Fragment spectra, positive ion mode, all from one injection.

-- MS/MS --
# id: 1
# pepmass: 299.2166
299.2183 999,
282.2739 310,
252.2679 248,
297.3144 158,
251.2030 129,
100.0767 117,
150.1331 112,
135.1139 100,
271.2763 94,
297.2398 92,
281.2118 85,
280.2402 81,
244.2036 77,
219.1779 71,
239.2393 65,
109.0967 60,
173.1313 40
Tentative composition C15H32NaO4+. Another ion of the same compound would help confirm this. Retention time: 5.5 min.

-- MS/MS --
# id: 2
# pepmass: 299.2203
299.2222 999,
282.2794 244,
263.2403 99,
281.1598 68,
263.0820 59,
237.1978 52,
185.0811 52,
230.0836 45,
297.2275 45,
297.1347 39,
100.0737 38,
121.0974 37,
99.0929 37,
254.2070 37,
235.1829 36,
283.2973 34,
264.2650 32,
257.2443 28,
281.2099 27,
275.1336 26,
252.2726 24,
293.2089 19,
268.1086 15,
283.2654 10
Tentative composition C17H31O4+. This scan alone may not settle the call. Retention time: 5.5 min.

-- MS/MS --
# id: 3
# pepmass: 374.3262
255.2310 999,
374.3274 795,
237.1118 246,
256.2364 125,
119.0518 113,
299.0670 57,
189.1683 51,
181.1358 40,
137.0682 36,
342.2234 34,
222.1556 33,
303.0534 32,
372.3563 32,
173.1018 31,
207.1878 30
Tentative composition C21H44NO4+. This scan alone may not settle the call. Retention time: 5.5 min.

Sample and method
Sample origin: Homo sapiens
MS platform: maXis
Preparation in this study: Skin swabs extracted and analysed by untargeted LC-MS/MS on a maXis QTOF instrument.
Material: skin swab
Clinical group: healthy
Project: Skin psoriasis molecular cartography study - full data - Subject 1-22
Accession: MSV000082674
